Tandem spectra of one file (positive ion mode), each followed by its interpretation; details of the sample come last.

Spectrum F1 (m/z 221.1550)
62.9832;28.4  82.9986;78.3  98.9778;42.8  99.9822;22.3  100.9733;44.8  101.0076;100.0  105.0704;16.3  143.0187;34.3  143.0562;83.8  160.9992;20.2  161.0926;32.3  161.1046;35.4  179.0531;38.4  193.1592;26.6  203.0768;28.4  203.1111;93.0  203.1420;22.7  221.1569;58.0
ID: Ion formula probably C14H21O2+. The call may need more than this one scan. Some main peaks are unassigned, so the spectrum may be mixed. RT = 1075 s

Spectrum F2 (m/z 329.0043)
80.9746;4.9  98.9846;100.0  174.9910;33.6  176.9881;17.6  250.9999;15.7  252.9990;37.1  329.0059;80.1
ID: Tentative formulas, best first: C6H11N4O8P2+ (score 0.13, explains 100%). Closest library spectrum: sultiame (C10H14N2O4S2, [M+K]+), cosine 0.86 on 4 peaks; too weak to name it. RT = 1129 s

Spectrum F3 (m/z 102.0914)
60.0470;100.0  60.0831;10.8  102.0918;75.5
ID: Ion formula probably C5H12NO+. RT = 1137 s

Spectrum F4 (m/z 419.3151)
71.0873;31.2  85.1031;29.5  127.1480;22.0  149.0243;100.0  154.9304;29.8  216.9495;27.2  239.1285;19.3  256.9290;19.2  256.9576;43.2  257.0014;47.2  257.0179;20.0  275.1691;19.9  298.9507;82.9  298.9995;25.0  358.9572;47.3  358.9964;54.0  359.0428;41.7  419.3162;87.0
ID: Ion formula C26H43O4+; adduct and structure open. Some main peaks are unassigned, so the spectrum may be mixed. RT = 1120 s

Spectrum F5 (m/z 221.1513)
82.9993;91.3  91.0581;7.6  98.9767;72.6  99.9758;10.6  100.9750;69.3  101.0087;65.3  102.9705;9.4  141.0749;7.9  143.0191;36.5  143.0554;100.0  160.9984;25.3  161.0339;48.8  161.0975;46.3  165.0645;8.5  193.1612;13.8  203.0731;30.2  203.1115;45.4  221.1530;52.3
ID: Ion formula probably C12H22NaO2+. The call may need more than this one scan. Some main peaks are unassigned, so the spectrum may be mixed. RT = 1093 s

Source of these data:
Source given for the study: Homo sapiens
Project: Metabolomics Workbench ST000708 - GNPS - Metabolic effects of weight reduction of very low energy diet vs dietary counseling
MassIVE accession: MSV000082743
